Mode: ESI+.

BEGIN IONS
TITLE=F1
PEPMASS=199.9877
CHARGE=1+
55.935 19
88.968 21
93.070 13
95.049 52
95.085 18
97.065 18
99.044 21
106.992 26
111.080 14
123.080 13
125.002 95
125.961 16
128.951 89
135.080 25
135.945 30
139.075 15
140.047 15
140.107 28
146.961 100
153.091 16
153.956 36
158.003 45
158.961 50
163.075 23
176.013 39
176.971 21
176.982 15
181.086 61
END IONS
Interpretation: Probably not a sample metabolite as such: iron adduct ion, FeC5H8N2O3+. Confidence 0.95. It comes off at 2.0 min.

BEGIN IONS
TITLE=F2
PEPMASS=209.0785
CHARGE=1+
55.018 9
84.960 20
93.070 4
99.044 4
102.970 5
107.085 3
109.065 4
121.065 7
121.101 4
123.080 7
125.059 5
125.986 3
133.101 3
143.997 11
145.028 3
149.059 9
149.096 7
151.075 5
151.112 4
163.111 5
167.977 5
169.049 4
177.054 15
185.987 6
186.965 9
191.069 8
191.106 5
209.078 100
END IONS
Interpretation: Tentative composition C9H14NaO4+. This ion alone may not settle the call. It comes off at 2.0 min.

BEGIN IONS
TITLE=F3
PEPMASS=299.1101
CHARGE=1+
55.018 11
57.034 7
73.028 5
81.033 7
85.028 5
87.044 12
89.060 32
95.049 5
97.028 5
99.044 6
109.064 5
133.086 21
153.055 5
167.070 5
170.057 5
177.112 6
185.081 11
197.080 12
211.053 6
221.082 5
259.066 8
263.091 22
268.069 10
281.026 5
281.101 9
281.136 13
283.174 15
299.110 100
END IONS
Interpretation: Tentative composition C12H20NaO7+. This ion alone may not settle the call. Confidence 0.71. It comes off at 2.0 min.
Peak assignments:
  m/z 299.110 C12H20NaO7+ precursor
  m/z 197.080 C10H13O4+
  m/z 185.081 C9H13O4+
  m/z 177.112 C8H17O4+
  m/z 170.057 C8H10O4+•
  m/z 167.070 C9H11O3+
  m/z 153.055 C8H9O3+
  m/z 133.086 C6H13O3+
  m/z 109.064 C7H9O+
  m/z 99.044 C5H7O2+
  m/z 97.028 C5H5O2+
  m/z 95.049 C6H7O+
  m/z 89.060 C4H9O2+
  m/z 87.044 C4H7O2+
  m/z 85.028 C4H5O2+
  m/z 81.033 C5H5O+
  m/z 73.028 C3H5O2+
  m/z 57.034 C3H5O+
  m/z 55.018 C3H3O+

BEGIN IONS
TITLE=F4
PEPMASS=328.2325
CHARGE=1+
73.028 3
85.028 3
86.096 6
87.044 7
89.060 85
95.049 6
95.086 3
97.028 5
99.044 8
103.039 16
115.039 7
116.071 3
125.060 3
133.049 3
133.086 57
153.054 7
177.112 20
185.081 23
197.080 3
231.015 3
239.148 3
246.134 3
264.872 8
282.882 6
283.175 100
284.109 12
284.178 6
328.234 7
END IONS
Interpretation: [M+NH4]+ of C14H30O7; best candidate, uncertain: CCOCCOCCOCCOCCOCCOCCO. Class: Organooxygen compounds. Confidence 0.58. It comes off at 2.0 min.
Peak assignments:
  m/z 328.234 C14H34NO7+ precursor
  m/z 283.175 C12H27O7+ loss of C2H7N
  m/z 177.112 C8H17O4+
  m/z 153.054 C8H9O3+
  m/z 133.086 C6H13O3+
  m/z 115.039 C5H7O3+
  m/z 103.039 C4H7O3+
  m/z 99.044 C5H7O2+
  m/z 97.028 C5H5O2+
  m/z 95.049 C6H7O+
  m/z 89.060 C4H9O2+
  m/z 87.044 C4H7O2+
Ranked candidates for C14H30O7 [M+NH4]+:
  CCOCCOCCOCCOCCOCCOCCO 58%
  something else 42%

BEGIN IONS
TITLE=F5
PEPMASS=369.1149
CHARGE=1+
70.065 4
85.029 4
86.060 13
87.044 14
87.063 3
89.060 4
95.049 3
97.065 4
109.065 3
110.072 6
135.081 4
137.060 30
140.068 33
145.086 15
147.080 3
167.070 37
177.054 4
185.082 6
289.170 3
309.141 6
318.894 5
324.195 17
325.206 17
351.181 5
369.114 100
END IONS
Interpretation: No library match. No formula scored well. Fragments with one fitting formula: 145.086 C7H13O3+, 137.060 C8H9O2+, 135.081 C9H11O+, 109.065 C7H9O+, 97.065 C6H9O+, 95.049 C6H7O+, 89.060 C4H9O2+, 87.044 C4H7O2+, 86.060 C4H8NO+, 85.029 C4H5O2+, 70.065 C4H8N+. It comes off at 2.0 min.

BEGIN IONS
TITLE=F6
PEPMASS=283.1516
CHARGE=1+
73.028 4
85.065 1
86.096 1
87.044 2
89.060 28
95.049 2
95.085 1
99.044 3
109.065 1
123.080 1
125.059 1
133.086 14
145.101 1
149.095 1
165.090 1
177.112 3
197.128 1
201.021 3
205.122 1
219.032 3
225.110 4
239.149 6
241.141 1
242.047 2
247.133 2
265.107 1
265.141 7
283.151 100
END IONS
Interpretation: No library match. Candidate ion formulas, none certain: C13H24NaO5+ 0.23. Losses from the precursor: H2O to 265.141. Fragments with one fitting formula: 133.086 C6H13O3+, 99.044 C5H7O2+, 95.085 C7H11+, 89.060 C4H9O2+, 87.044 C4H7O2+, 73.028 C3H5O2+. Possible markers: 133.086 (polyethylene glycol unit), 89.060 (polyethylene glycol unit). It comes off at 2.0 min.

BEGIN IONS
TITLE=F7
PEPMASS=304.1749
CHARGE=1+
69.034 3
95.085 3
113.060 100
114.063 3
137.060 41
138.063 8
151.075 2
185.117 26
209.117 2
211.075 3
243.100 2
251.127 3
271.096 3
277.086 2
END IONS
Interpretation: Likely C=C(C)C(=O)OCCOCCOCCOC(=O)C(=C)C (C14H22O6, [M+NH4]+). Class: Carboxylic acids and derivatives. Confidence 0.73. It comes off at 2.0 min.
Peak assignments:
  m/z 185.117 C10H17O3+
  m/z 137.060 C8H9O2+
  m/z 113.060 C6H9O2+
Ranked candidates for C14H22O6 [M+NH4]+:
  C=C(C)C(=O)OCCOCCOCCOC(=O)C(=C)C 73%
  something else 27%

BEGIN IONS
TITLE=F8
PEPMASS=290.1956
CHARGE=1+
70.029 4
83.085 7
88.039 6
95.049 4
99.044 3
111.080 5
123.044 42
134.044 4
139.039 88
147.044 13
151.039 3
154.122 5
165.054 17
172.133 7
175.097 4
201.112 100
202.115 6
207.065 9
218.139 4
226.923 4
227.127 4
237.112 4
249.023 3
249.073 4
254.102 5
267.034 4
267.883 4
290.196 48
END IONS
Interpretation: Tentative composition C14H28NO5+. This scan alone may not settle the call. Confidence 0.71. It comes off at 2.0 min.
Peak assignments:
  m/z 290.196 C14H28NO5+ precursor
  m/z 201.112 C10H17O4+ loss of C4H11NO
  m/z 172.133 C9H18NO2+
  m/z 154.122 C9H16NO+
  m/z 147.044 C9H7O2+
  m/z 139.039 C7H7O3+
  m/z 123.044 C7H7O2+
  m/z 111.080 C7H11O+
  m/z 95.049 C6H7O+
  m/z 88.039 C3H6NO2+
  m/z 83.085 C6H11+
  m/z 70.029 C3H4NO+

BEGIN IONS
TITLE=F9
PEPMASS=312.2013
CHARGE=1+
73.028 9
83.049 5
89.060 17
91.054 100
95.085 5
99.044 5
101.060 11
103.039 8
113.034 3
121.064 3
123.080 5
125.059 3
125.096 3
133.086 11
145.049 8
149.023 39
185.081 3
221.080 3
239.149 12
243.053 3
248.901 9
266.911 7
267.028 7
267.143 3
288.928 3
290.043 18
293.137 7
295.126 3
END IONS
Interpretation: C13H30NO7+; most likely C13H26O7 as [M+NH4]+. No structure assigned. This scan alone may not settle the call. Confidence 0.72. It comes off at 2.0 min.
Peak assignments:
  m/z 239.149 C10H23O6+ loss of C3H7NO
  m/z 145.049 C6H9O4+
  m/z 133.086 C6H13O3+
  m/z 123.080 C8H11O+
  m/z 103.039 C4H7O3+
  m/z 101.060 C5H9O2+
  m/z 99.044 C5H7O2+
  m/z 95.085 C7H11+
  m/z 91.054 C7H7+
  m/z 89.060 C4H9O2+
  m/z 83.049 C5H7O+
  m/z 73.028 C3H5O2+

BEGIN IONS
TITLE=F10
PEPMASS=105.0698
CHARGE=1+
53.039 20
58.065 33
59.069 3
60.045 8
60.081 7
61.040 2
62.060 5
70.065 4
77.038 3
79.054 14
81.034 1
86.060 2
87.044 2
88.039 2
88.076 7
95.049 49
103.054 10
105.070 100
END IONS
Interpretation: Composition C8H9+; not identified further. It comes off at 2.0 min.

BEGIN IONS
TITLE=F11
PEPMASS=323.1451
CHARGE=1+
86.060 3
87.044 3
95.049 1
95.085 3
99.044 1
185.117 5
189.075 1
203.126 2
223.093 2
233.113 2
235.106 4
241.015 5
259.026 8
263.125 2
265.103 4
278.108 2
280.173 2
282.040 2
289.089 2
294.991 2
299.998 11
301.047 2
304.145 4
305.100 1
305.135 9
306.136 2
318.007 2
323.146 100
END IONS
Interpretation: Tentative composition C15H24NaO6+. This scan alone may not settle the call. It comes off at 2.0 min.

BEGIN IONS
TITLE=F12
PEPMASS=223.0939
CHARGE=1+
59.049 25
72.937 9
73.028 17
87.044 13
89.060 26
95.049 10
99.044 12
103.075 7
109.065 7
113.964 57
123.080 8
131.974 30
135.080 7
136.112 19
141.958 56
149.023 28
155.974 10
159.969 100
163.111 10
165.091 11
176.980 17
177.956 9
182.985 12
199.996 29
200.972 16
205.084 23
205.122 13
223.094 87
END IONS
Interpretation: Composition C10H16NaO4+; not identified further. This ion alone may not settle the call. Some main peaks are unassigned, so the spectrum may be mixed. It comes off at 2.0 min.

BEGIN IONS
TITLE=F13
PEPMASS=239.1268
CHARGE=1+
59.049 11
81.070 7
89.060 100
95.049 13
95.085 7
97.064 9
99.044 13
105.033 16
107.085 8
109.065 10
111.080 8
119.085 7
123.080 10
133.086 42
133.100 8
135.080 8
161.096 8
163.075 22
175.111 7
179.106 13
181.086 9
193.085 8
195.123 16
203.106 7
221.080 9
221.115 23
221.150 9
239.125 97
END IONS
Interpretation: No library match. Candidate ion formulas, none certain: C13H19O4+ 0.82. The first would be C13H18O4 as [M+H]+. Under C13H19O4+: fragments: 203.106 C13H15O2+, 193.085 C11H13O3+, 181.086 C10H13O3+, 179.106 C11H15O2+, 175.111 C12H15O+, 163.075 C10H11O2+, 161.096 C11H13O+, 135.080 C9H11O+, 133.100 C10H13+, 133.086 C6H13O3+, 123.080 C8H11O+, 119.085 C9H11+, 111.080 C7H11O+, 109.065 C7H9O+, 107.085 C8H11+, 105.033 C7H5O+, 99.044 C5H7O2+, 97.064 C6H9O+, 95.085 C7H11+, 95.049 C6H7O+, 89.060 C4H9O2+, 81.070 C6H9+, 59.049 C3H7O+. Losses from the precursor: C2H4O2 to 179.106. It comes off at 2.1 min.

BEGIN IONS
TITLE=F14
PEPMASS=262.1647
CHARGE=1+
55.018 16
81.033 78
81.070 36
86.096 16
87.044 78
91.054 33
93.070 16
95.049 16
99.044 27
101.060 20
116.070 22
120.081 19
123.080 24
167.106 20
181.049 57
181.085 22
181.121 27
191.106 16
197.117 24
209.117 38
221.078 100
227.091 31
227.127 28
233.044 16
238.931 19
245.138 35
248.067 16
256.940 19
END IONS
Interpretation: Tentative composition C12H24NO5+. Confidence 0.81. It comes off at 2.1 min.
Peak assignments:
  m/z 245.138 C12H21O5+ loss of NH3
  m/z 227.127 C12H19O4+ loss of H2O + NH3
  m/z 209.117 C12H17O3+ loss of 2 H2O + NH3
  m/z 197.117 C11H17O3+ loss of CH7NO2
  m/z 191.106 C12H15O2+ loss of H9NO3
  m/z 181.121 C11H17O2+ loss of CH7NO3
  m/z 181.085 C10H13O3+ loss of C2H11NO2
  m/z 167.106 C10H15O2+ loss of C2H9NO3
  m/z 123.080 C8H11O+
  m/z 101.060 C5H9O2+
  m/z 99.044 C5H7O2+
  m/z 95.049 C6H7O+
  m/z 93.070 C7H9+
  m/z 91.054 C7H7+
  m/z 87.044 C4H7O2+
  m/z 81.070 C6H9+
  m/z 81.033 C5H5O+
  m/z 55.018 C3H3O+

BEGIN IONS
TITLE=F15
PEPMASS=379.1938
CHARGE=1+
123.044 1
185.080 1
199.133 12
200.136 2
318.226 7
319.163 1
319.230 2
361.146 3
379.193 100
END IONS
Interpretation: Composition C15H32NaO9+; not identified further. This ion alone may not settle the call. It comes off at 2.1 min.

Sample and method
Mass spectrometer: Q Exactive
Preparation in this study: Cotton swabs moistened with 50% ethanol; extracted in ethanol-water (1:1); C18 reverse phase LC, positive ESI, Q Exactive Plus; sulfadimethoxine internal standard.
Sample metadata: run type: pooled QC; method: C18 positive ESI Q Exactive Plus
Study: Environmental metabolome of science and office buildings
